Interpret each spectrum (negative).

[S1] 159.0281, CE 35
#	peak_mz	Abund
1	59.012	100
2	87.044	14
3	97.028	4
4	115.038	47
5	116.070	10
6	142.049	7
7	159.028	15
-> [M-H]- of C6H8O5; best candidate, uncertain: 2-oxoadipate, O=C(O)CCCC(=O)C(=O)O. Much of the strong signal is not assigned to this ion. Retention 8.3 min.

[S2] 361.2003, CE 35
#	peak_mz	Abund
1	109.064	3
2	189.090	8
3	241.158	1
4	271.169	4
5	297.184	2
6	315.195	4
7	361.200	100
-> Composition C21H29O5-; not identified further. Retention 1.9 min.

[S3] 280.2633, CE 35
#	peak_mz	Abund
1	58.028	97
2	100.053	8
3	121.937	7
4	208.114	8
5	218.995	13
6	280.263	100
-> Best ion formula, uncertain: C18H34NO-. Retention 6.3 min.

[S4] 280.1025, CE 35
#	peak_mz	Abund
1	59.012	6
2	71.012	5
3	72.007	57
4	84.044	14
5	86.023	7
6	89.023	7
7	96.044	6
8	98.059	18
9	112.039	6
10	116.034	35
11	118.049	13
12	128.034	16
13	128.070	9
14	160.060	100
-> C10H18NO8-; most likely C10H19NO8 as [M-H]-. No structure assigned. Retention 6.8 min.

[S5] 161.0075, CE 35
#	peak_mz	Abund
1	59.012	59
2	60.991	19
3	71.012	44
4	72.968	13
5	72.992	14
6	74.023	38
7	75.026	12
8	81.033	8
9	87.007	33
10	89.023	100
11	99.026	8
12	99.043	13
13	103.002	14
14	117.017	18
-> Mass differences fit CO2 to 117.017, C2H2O3 to 87.007. Retention 3.9 min.

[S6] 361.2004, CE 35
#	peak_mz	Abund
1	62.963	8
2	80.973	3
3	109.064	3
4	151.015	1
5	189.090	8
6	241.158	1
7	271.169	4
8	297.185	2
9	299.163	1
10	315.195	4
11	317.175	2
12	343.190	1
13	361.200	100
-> Composition C21H29O5-; not identified further. Retention 2.3 min.

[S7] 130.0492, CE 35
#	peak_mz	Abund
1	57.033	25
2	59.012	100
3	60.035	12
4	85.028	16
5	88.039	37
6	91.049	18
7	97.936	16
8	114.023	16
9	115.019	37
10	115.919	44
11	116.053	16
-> Mass differences fit C2H2O to 88.039, CH3NO to 85.028. Retention 4.1 min.

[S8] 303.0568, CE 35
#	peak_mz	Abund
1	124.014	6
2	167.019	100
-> Formula candidates: C9H11N4O8- (score 0.38, explains 61%). Retention 6.6 min.

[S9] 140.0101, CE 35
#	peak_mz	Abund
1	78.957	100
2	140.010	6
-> [M-H]- of C2H8NO4P, probably Ethanolamine phosphate, NCCOP(=O)(O)O. Much of the strong signal is not assigned to this ion. Retention 8.7 min.

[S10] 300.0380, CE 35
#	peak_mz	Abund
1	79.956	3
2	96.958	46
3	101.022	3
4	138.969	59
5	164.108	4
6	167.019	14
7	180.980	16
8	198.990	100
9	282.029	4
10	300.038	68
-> Composition C8H14NO9S-; not identified further. Retention 6.3 min.

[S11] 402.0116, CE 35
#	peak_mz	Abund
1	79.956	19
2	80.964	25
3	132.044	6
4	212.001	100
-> Formula candidates: C14H12NO11S- (score 0.23, explains 56%). Retention 3.5 min.

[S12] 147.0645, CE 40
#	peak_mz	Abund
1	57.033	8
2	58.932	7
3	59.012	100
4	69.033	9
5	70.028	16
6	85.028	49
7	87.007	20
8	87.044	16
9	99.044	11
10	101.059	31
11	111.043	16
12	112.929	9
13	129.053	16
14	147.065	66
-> Composition C6H11O4-; not identified further. A better scan would help confirm this. Retention 3.9 min.

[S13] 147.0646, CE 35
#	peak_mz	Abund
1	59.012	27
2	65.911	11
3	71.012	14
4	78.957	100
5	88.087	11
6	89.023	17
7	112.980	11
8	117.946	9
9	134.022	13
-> Composition C6H11O4-; not identified further. A better scan would help confirm this. Much of the strong signal is not assigned to this ion. Retention 3.5 min.

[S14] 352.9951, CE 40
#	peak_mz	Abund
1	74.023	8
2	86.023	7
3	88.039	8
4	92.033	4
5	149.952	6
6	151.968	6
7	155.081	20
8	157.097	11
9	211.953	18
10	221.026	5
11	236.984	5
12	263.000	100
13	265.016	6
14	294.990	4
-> Formula candidates: C8H10N4O8PS- (score 0.15, explains 80%). Retention 8.3 min.

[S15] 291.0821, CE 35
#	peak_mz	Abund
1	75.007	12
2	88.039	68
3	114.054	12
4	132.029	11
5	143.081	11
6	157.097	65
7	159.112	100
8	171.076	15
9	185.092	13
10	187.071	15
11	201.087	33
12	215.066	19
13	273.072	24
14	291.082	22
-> [M-H]- of C10H16N2O8: EDTA, O=C(O)CN(CCN(CC(=O)O)CC(=O)O)CC(=O)O. Retention 8.4 min.

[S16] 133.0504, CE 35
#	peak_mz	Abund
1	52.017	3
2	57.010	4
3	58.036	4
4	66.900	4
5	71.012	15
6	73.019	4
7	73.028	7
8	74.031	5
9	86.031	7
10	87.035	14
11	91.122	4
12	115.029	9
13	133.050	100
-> Best ion formula, uncertain: C5H9O4-. A better scan would help confirm this. Retention 7.4 min.

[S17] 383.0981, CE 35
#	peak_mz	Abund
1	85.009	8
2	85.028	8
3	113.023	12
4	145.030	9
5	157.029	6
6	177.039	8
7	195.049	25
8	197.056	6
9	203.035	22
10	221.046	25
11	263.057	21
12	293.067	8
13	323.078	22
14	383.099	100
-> Mass differences fit C2H4O2 to 323.078, C6H10O5 to 221.046, C6H12O6 to 203.035. Formula candidates: C18H15N4O6- (score 0.30, explains 95%). Retention 7.1 min.

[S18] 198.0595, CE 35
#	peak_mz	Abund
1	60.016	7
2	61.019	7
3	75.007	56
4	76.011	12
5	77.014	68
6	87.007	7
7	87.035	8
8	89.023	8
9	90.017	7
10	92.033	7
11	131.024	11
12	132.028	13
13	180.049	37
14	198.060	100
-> Mass differences fit H2O to 180.049. Retention 7.0 min.

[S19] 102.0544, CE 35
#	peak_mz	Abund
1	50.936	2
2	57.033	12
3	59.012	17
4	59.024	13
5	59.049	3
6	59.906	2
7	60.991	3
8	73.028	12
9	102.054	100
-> Mass differences fit HNCO to 59.049, CH3NO to 57.033. Retention 6.7 min.

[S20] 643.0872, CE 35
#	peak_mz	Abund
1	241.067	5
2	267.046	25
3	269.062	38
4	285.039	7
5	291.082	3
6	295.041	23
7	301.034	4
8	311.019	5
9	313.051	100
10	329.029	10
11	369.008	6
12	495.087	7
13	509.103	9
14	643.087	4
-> Formula candidates: C22H28O20P- (score 0.43, explains 97%). Retention 7.9 min.

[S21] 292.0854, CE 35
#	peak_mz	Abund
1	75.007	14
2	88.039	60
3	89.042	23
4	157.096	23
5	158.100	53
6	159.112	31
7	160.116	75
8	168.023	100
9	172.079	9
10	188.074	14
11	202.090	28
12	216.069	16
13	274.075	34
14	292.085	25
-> Composition C10H15N2O8-; not identified further. The selected precursor is its M+1 isotope peak. Retention 8.0 min.

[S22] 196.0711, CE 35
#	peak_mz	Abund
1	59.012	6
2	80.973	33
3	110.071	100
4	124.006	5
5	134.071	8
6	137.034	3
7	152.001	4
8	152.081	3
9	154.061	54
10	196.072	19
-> [M-H]- of C8H11N3O3; best candidate, uncertain: N-Acetylhistidine, CC(=O)NC(Cc1cnc[nH]1)C(=O)O. Retention 4.6 min.

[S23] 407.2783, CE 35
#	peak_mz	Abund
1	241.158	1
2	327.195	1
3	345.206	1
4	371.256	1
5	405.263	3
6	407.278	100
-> Composition C24H39O5-; not identified further. Retention 2.4 min.

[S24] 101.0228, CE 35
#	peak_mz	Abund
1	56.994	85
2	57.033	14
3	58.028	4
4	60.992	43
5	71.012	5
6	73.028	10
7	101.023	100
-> Mass differences fit CO to 73.028, CO2 to 57.033. Retention 8.8 min.

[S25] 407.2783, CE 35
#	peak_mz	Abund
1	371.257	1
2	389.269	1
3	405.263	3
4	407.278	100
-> Composition C24H39O5-; not identified further. Retention 2.0 min.

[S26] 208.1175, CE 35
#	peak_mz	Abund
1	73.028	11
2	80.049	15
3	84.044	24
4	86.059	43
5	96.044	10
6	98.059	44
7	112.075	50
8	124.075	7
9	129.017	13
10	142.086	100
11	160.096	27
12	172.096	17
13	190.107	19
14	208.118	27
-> Composition C8H18NO5-; not identified further. Retention 3.7 min.

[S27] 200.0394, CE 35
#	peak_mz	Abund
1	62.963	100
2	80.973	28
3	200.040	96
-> Likely inorganic or metal-containing ion. Retention 5.2 min.

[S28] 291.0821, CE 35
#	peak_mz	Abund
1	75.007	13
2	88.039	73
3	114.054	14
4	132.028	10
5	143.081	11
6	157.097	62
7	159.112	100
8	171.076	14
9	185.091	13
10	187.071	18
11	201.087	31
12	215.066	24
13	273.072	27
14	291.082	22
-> [M-H]- of C10H16N2O8: EDTA, O=C(O)CN(CCN(CC(=O)O)CC(=O)O)CC(=O)O. Retention 7.7 min.

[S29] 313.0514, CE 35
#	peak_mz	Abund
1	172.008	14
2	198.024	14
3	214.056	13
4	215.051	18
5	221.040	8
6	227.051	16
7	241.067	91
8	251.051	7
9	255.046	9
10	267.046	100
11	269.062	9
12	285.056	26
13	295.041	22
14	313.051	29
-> Mass differences fit H2O to 295.041, CO to 285.056, CH2O2 to 267.046, C3H2O3 to 227.051. Retention 7.8 min.

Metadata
Species: Mus musculus
Mass spectrometer: Thermo Q Exactive Orbitrap
Study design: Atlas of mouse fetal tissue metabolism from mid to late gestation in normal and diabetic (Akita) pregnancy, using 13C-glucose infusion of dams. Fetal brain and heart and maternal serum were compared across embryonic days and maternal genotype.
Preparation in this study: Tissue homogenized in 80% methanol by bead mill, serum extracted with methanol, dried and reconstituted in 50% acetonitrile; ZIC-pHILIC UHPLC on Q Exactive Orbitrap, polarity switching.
Material: maternal serum
Genotype: wild type dam
Treatment: 13C-glucose infusion of dam for 3 hours
Time: embryonic day 15
Health: normal pregnancy (euglycemic)
Title: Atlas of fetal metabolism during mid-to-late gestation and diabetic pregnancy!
